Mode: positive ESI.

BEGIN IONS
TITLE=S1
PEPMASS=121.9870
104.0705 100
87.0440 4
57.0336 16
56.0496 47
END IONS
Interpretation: No formula scored well. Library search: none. RT = 16.8 min

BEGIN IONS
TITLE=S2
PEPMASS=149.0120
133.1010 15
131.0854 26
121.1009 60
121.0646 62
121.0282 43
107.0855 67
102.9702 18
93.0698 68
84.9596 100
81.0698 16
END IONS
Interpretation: Precursor loses C2H6O to 102.9702. No formula scored well. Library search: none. RT = 16.9 min

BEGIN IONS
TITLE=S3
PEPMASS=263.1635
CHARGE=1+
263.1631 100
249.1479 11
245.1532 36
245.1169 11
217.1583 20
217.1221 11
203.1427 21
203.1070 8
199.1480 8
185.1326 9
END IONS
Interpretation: Ion formula C16H23O3+; adduct and structure open. A better scan would help confirm this. Confidence 0.97. RT = 16.9 min.
Peak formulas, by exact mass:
- m/z 263.1631 precursor
- m/z 249.1479 C15H21O3+ (loss of CH2)
- m/z 245.1532 C16H21O2+ (loss of H2O)
- m/z 217.1583 C15H21O+ (loss of CH2O2)
- m/z 217.1221 C14H17O2+ (loss of C2H6O)
- m/z 203.1427 C14H19O+ (loss of C2H4O2)
- m/z 203.1070 C13H15O2+ (loss of C3H8O)
- m/z 199.1480 C15H19+ (loss of CH2O2 + H2O)
- m/z 185.1326 C14H17+ (loss of C2H6O3)

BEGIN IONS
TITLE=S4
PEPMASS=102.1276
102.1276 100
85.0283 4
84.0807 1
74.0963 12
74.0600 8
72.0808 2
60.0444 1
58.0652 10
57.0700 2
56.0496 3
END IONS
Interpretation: [M+H]+ of C6H15N; best candidate, uncertain: Triethylamine, CCN(CC)CC. Confidence 0.56. RT = 16.9 min.
Peak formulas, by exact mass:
- m/z 102.1276 precursor
- m/z 74.0963 C4H12N+ (loss of C2H4)
- m/z 72.0808 C4H10N+ (loss of C2H6)
- m/z 58.0652 C3H8N+ (loss of C3H8)
- m/z 57.0700 C4H9+ (loss of C2H7N)
Structure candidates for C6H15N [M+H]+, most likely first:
- Triethylamine, CCN(CC)CC 0.56
- other 0.44

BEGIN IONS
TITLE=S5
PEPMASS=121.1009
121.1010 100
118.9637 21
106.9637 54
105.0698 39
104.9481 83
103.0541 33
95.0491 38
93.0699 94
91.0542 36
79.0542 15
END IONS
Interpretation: Ion formula C9H13+; adduct and structure open. RT = 16.9 min

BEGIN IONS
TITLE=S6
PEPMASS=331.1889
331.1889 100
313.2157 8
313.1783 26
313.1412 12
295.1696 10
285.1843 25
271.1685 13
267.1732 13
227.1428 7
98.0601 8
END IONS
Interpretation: Tentative composition C20H27O4+. Confidence 0.78. RT = 16.9 min.
Peak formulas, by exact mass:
- m/z 331.1889 precursor
- m/z 313.1783 C20H25O3+ (loss of H2O)
- m/z 295.1696 C20H23O2+ (loss of 2 H2O)
- m/z 285.1843 C19H25O2+ (loss of CH2O2)
- m/z 271.1685 C18H23O2+ (loss of C2H4O2)
- m/z 267.1732 C19H23O+ (loss of CH2O2 + H2O)
- m/z 227.1428 C16H19O+ (loss of C4H8O3)

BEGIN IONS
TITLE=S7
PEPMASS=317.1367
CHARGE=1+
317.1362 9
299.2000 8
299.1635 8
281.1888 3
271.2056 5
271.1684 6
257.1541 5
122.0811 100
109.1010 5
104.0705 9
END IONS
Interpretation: Tentative composition C16H22NaO5+. Another ion of the same compound would help confirm this. Some main peaks are unassigned, so the spectrum may be mixed. RT = 17.0 min

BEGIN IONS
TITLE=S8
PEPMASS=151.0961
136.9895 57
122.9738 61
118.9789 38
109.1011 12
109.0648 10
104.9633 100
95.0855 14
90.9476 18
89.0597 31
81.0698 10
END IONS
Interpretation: C6H15O4+; most likely C6H14O4 as [M+H]+. No structure assigned. Some main peaks are unassigned, so the spectrum may be mixed. RT = 17.0 min

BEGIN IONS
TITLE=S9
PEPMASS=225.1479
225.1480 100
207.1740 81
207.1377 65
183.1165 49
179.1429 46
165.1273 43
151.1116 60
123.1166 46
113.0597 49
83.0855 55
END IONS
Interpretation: C13H21O3+; most likely C13H20O3 as [M+H]+. No structure assigned. Confidence 0.85. RT = 17.0 min.
Peak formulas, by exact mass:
- m/z 225.1480 precursor
- m/z 207.1377 C13H19O2+ (loss of H2O)
- m/z 179.1429 C12H19O+ (loss of CH2O2)
- m/z 165.1273 C11H17O+ (loss of C2H4O2)
- m/z 151.1116 C10H15O+ (loss of C3H6O2)
- m/z 123.1166 C9H15+ (loss of C4H6O3)
- m/z 113.0597 C6H9O2+ (loss of C7H12O)
- m/z 83.0855 C6H11+ (loss of C7H10O3)
Structure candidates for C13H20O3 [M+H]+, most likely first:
- Methyl jasmonate, CCC=CCC1C(=O)CCC1CC(=O)OC 0.16
- 2-(3-oxo-2-pent-1-enylcyclopentyl)propanoic acid, CCCC=CC1C(=O)CCC1C(C)C(=O)O 0.04
- CC12CCC3(OO1)C(C)(C)CC=CC3(C)O2 0.03
- other 0.77

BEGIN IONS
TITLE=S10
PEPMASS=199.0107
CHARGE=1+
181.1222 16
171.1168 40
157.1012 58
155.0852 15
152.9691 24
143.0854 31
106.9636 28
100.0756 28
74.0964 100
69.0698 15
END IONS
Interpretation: Probably not a sample metabolite as such: nickel adduct ion, NiC4H13O5+. A better scan would help confirm this. Confidence 0.72. RT = 17.0 min

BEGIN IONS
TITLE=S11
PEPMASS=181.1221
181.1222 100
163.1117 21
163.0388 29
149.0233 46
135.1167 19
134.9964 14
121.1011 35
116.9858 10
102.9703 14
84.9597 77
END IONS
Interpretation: C11H17O2+; most likely C11H16O2 as [M+H]+. No structure assigned. RT = 17.1 min

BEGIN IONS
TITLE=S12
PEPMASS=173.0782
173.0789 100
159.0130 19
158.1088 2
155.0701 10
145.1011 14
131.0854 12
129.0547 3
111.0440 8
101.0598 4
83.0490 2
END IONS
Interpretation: Small ions: 129.0547 C6H9O3+, 101.0598 C5H9O2+. No formula scored well. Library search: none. RT = 17.1 min

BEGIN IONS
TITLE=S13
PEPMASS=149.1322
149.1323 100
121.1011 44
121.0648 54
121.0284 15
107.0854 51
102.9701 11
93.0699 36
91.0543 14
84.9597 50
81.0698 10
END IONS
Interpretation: Ion formula C11H17+; adduct and structure open. Confidence 1.00. RT = 17.1 min.
Peak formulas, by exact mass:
- m/z 149.1323 precursor
- m/z 121.1011 C9H13+ (loss of C2H4)
- m/z 107.0854 C8H11+ (loss of C3H6)
- m/z 93.0699 C7H9+ (loss of C4H8)
- m/z 91.0543 C7H7+ (loss of C4H10)
- m/z 81.0698 C6H9+ (loss of C5H8)
Structure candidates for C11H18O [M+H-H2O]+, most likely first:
- undeca-2,4,8-trien-6-ol, CC=CC=CC(O)CC=CCC 0.07
- 3-[(1S)-4-methylcyclohex-3-en-1-yl]but-2-en-1-ol, CC1=CCC(C(C)=CCO)CC1 0.05
- C=CC(C)=CCCC(C)(O)C=C (in silico) 0.04
- other 0.84

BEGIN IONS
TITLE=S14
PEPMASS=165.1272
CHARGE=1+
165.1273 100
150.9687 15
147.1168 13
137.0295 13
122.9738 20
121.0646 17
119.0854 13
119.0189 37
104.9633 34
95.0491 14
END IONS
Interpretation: Ion formula C11H17O+; adduct and structure open. RT = 17.1 min

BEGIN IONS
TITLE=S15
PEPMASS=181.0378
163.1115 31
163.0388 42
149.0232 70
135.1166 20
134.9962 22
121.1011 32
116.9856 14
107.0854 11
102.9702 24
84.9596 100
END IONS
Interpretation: Probably not a sample metabolite as such: calcium adduct ion, CaC4H13O5+. Confidence 0.87. RT = 17.1 min

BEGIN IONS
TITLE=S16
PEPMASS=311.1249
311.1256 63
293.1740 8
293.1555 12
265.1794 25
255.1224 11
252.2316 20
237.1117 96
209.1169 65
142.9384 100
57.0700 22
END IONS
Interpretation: Ion formula C17H20NaO4+; adduct and structure open. Another ion of the same compound would help confirm this. Confidence 0.93. RT = 17.2 min.
Peak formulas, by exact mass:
- m/z 311.1256 precursor
- m/z 237.1117 C13H17O4+ (loss of C4H3Na)
- m/z 209.1169 C12H17O3+ (loss of C5H3NaO)
- m/z 57.0700 C4H9+

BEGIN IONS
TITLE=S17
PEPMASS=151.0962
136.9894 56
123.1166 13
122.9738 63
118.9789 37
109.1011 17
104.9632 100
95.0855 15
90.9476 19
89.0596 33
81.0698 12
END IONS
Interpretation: C6H15O4+; most likely C6H14O4 as [M+H]+. No structure assigned. Some main peaks are unassigned, so the spectrum may be mixed. RT = 17.2 min

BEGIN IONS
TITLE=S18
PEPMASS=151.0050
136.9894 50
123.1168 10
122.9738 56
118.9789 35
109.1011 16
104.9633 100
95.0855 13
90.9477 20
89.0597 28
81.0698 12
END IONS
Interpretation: Likely inorganic or metal-containing ion. Confidence 0.80. RT = 17.2 min

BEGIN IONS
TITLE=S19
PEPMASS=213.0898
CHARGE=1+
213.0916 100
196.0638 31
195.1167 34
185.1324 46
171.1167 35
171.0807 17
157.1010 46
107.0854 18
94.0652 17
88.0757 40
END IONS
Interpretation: Precursor loses NH3 to 196.0638. Small ions: 157.1010 C12H13+, 107.0854 C8H11+, 94.0652 C6H8N+, 88.0757 C4H10NO+. No formula scored well. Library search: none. RT = 17.2 min

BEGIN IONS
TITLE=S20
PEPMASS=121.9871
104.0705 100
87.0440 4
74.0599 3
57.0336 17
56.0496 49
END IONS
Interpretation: Likely inorganic or metal-containing ion. A better scan would help confirm this. Confidence 0.70. RT = 17.2 min

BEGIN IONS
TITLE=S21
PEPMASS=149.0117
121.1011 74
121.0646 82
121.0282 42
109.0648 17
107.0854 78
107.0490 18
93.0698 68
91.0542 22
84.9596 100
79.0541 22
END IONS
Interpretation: No formula scored well. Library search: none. RT = 17.2 min

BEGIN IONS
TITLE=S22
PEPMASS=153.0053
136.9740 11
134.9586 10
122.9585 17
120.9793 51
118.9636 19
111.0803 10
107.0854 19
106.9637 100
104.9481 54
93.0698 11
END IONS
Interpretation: Likely inorganic or metal-containing ion. A better scan would help confirm this. Confidence 0.78. RT = 17.2 min

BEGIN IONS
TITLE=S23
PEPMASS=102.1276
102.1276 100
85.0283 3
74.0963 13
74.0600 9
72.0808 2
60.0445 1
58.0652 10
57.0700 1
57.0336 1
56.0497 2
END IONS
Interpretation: [M+H]+ of C6H15N; best candidate, uncertain: Triethylamine, CCN(CC)CC. Class: Organonitrogen compounds. Confidence 0.56. RT = 17.3 min.
Peak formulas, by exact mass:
- m/z 102.1276 precursor
- m/z 74.0963 C4H12N+ (loss of C2H4)
- m/z 72.0808 C4H10N+ (loss of C2H6)
- m/z 58.0652 C3H8N+ (loss of C3H8)
- m/z 57.0700 C4H9+ (loss of C2H7N)
Structure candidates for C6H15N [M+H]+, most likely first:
- Triethylamine, CCN(CC)CC 0.56
- other 0.44

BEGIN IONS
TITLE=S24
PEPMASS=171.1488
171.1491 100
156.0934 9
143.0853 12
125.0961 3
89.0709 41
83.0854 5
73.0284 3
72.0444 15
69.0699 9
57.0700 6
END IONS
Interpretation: [M+H]+ of C9H18N2O; a weak lead is 3-Cyclohexyl-1,1-dimethylurea, CN(C)C(=O)NC1CCCCC1 or something close to it. Confidence 0.51. RT = 17.3 min.
Peak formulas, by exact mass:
- m/z 171.1491 precursor
- m/z 125.0961 C8H13O+ (loss of CH6N2)
- m/z 89.0709 C3H9N2O+ (loss of C6H10)
- m/z 83.0854 C6H11+ (loss of C3H8N2O)
- m/z 72.0444 C3H6NO+ (loss of C6H13N)
- m/z 69.0699 C5H9+ (loss of C4H10N2O)
- m/z 57.0700 C4H9+ (loss of C5H10N2O)
Structure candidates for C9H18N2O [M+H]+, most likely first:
- 3-Cyclohexyl-1,1-dimethylurea, CN(C)C(=O)NC1CCCCC1 0.32
- other 0.68

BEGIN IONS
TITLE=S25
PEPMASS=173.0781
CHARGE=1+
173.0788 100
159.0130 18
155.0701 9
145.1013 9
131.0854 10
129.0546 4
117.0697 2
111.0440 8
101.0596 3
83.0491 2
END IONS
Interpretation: Small ions: 129.0546 C6H9O3+, 101.0596 C5H9O2+. No formula scored well. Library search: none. RT = 17.3 min

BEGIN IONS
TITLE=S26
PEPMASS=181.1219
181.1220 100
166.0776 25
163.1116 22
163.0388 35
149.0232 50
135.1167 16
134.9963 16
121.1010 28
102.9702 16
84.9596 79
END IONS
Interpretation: C11H17O2+; most likely C11H16O2 as [M+H]+. No structure assigned. RT = 17.3 min

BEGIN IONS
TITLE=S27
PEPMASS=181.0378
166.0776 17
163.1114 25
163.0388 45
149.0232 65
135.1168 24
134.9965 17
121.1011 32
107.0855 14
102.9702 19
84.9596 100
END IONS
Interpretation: Probably not a sample metabolite as such: calcium adduct ion, CaC4H13O5+. Confidence 0.87. RT = 17.3 min

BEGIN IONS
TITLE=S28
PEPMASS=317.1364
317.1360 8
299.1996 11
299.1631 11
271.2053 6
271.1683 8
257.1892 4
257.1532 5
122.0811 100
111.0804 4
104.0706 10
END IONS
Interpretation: Tentative composition C18H21O5+. The call may need more than this one scan. Some main peaks are unassigned, so the spectrum may be mixed. RT = 17.3 min

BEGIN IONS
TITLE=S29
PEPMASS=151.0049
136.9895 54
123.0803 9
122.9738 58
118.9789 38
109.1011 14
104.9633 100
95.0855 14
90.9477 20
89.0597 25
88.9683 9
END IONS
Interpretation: Likely inorganic or metal-containing ion. Confidence 0.80. RT = 17.4 min

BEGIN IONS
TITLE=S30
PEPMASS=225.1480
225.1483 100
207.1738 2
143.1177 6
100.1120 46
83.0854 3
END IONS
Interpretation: Ion formula C13H21O3+; adduct and structure open. A better scan would help confirm this. RT = 17.4 min

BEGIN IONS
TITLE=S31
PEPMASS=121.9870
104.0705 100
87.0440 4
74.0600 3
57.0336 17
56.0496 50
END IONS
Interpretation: Likely inorganic or metal-containing ion. A better scan would help confirm this. Confidence 0.77. RT = 17.4 min

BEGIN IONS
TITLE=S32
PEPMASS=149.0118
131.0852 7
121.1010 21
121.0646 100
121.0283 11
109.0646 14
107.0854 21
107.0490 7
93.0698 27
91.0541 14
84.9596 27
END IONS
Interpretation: No formula scored well. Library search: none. RT = 17.4 min

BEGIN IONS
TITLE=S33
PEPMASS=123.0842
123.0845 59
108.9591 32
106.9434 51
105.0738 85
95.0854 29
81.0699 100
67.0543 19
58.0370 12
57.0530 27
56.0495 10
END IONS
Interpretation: Precursor loses H2O to 105.0738. No formula scored well. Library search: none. RT = 17.4 min

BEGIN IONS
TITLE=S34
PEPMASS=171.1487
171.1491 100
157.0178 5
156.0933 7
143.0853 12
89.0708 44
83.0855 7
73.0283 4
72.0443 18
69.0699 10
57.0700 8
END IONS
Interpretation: [M+H]+ of C9H18N2O; a weak lead is 3-Cyclohexyl-1,1-dimethylurea, CN(C)C(=O)NC1CCCCC1 or something close to it. Confidence 0.51. RT = 17.4 min.
Peak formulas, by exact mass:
- m/z 171.1491 precursor
- m/z 89.0708 C3H9N2O+ (loss of C6H10)
- m/z 83.0855 C6H11+ (loss of C3H8N2O)
- m/z 72.0443 C3H6NO+ (loss of C6H13N)
- m/z 69.0699 C5H9+ (loss of C4H10N2O)
- m/z 57.0700 C4H9+ (loss of C5H10N2O)
Structure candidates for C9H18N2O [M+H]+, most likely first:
- 3-Cyclohexyl-1,1-dimethylurea, CN(C)C(=O)NC1CCCCC1 0.32
- other 0.68

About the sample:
Instrument: Q Exactive HF
Study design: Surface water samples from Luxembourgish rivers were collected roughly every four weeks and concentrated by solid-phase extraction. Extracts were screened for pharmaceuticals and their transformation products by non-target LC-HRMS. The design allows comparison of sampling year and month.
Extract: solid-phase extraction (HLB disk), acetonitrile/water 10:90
Setting: river, Luxembourg monitoring
Method: LC-HRMS Q Exactive HF, positive mode
Material: river surface water
Study: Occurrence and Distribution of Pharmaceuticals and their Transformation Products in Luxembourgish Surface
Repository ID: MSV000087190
